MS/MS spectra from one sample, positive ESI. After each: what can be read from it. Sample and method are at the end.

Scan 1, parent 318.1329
200.1068   6.2 (C13H14NO+)
228.1025   10.5 (C14H14NO2+)
272.0918   58.6 (C15H14NO4+)
290.1024   100.0 (C15H16NO5+)
318.1334   13.8 (C17H20NO5+ precursor)
-> Ion C17H20NO5+, likely [M+H]+ of C17H19NO5; structure open. RT 300 s.

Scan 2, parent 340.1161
76.9814   6.2
121.9145   4.0
171.1287   3.8
188.9017   4.5
191.9122   3.6
198.0889   4.0 (C11H13NNaO+)
296.1259   55.5 (C16H19NNaO3+)
299.1105   22.3
307.9211   9.0
307.9498   7.1
314.1377   10.4
334.3058   4.2
340.1157   100.0 (C17H19NNaO5+ precursor)
-> Ion C17H19NNaO5+, likely [M+Na]+ of C17H19NO5; structure open. Another ion of the same compound would help confirm this. RT 301 s.

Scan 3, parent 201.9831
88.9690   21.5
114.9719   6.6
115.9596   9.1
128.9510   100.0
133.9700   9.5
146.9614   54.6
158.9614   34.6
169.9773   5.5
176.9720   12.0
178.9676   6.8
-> Reads as inorganic or metal-containing ion. RT 305 s.

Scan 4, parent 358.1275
240.1018   5.1 (C15H14NO2+)
266.0813   37.7 (C16H12NO3+)
284.0918   21.3 (C16H14NO4+)
312.0866   85.7 (C17H14NO5+)
330.0972   100.0 (C17H16NO6+)
-> Ion C19H20NO6+, likely [M+H]+ of C19H19NO6; structure open. RT 319 s.
Structure candidates for C19H19NO6 [M+H]+, most likely first: CCOC(=O)c1cn2c(cc1=O)-c1cc3c(cc1CC2)OCC(O)CO3, p=0.10 | not listed, p=0.90

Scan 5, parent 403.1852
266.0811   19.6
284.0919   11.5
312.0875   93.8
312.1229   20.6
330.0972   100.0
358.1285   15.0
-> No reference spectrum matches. Formula: undetermined. Neutral losses: C2H7N to 358.1285, C3H9NO2 to 312.1229. RT 320 s.

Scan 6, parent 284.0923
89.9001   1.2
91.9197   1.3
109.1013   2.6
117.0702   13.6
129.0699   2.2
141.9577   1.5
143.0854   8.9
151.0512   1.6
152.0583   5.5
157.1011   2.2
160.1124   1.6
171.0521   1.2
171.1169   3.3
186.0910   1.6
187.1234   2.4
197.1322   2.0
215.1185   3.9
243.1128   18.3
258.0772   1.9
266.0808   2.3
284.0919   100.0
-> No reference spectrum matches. Formula: undetermined. Small ions: 157.1011 C12H13+, 143.0854 C11H11+, 129.0699 C10H9+, 117.0702 C9H9+. RT 326 s.

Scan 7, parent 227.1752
86.0606   5.3 (C4H8NO+)
86.0970   100.0 (C5H12N+)
90.9771   8.6
114.0916   13.5 (C6H12NO+)
154.1591   20.4 (C10H20N+)
182.1540   33.1 (C11H20NO+)
199.1805   17.8 (C11H23N2O+)
227.1753   74.2 (C12H23N2O2+ precursor)
-> [M+H]+ of C12H22N2O2; a weak lead is Cyclo(L-leucyl-leucyl), CC(C)CC1NC(=O)C(CC(C)C)NC1=O or something close to it. Class: Carboxylic acids and derivatives. RT 326 s.
Structure candidates for C12H22N2O2 [M+H]+, most likely first: Cyclo(L-leucyl-leucyl), CC(C)CC1NC(=O)C(CC(C)C)NC1=O, p=0.31 | Cyclo-(Leu-Ile), CCC(C)C1N=C(O)C(CC(C)C)N=C1O, p=0.04 | not listed, p=0.65

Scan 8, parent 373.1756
282.0759   20.6
300.0865   100.0 (C16H14NO5+)
328.1181   14.9 (C18H18NO5+)
-> Ion C20H25N2O5+, likely [M+H]+ of C20H24N2O5; structure open. A better scan would help confirm this. RT 327 s.
Structure candidates for C20H24N2O5 [M+H]+, most likely first: O=C(O)C(Cc1ccccc1)NC(=O)C1CCCN1Cc1ccc(CO)o1 (in silico), p=0.18 | not listed, p=0.82

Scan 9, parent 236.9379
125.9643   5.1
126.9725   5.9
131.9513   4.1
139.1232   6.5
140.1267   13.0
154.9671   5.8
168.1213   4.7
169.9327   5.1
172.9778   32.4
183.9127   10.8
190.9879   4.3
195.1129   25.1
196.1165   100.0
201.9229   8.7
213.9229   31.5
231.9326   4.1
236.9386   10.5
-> Reads as inorganic or metal-containing ion. RT 341 s.

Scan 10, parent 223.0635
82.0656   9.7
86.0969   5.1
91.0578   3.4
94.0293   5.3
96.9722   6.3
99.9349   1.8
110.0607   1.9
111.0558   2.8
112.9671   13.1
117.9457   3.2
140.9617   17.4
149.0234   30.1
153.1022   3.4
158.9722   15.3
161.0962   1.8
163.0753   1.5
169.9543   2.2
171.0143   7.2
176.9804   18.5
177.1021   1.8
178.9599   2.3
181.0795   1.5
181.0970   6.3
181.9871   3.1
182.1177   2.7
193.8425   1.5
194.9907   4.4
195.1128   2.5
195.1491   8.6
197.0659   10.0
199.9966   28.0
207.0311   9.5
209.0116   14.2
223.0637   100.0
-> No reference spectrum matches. Formula: undetermined. Small ions: 111.0558 C5H7N2O+, 110.0607 C6H8NO+, 94.0293 C5H4NO+, 82.0656 C5H8N+. RT 343 s.

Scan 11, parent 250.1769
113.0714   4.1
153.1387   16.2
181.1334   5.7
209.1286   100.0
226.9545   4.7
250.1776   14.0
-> Best ion formula, uncertain: C13H25NNaO2+. Another ion of the same compound would help confirm this. Some main peaks are unassigned, so the spectrum may be mixed. RT 346 s.

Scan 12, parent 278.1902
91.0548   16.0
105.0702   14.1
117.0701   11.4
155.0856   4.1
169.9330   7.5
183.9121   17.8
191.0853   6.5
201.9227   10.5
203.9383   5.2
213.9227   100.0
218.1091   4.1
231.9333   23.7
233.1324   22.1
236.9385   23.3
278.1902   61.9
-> Composition C20H24N+; not identified further. Some main peaks are unassigned, so the spectrum may be mixed. RT 351 s.

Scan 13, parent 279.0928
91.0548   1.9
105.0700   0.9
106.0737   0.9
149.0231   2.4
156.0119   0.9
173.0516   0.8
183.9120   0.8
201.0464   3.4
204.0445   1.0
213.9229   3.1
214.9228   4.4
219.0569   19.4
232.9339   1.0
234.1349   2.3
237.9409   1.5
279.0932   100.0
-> Composition C18H16OP+; not identified further. RT 353 s.

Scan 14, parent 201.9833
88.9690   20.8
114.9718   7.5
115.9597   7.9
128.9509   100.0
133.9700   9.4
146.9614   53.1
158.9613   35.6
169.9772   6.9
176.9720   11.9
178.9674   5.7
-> Reads as inorganic or metal-containing ion. RT 354 s.

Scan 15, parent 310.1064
76.9657   1.9
182.0605   2.6 (C12H8NO+)
210.0562   1.5 (C13H8NO2+)
210.0903   1.9
238.0640   2.2
238.0863   24.3 (C15H12NO2+)
282.0760   33.9 (C16H12NO4+)
307.8134   1.5
307.8447   2.2
307.8726   1.9
310.1073   100.0 (C18H16NO4+ precursor)
-> Best ion formula, uncertain: C18H16NO4+. RT 354 s.

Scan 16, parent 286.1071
120.0810   6.3 (C8H10N+)
245.1285   15.5
268.0967   100.0 (C16H14NO3+)
286.1073   37.9 (C16H16NO4+ precursor)
-> Best ion formula, uncertain: C16H16NO4+. RT 361 s.

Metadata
Acquired on: Q Exactive
Preparation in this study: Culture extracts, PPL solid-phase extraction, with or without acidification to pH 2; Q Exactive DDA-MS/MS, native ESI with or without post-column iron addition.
Run type: pooled QC
Project: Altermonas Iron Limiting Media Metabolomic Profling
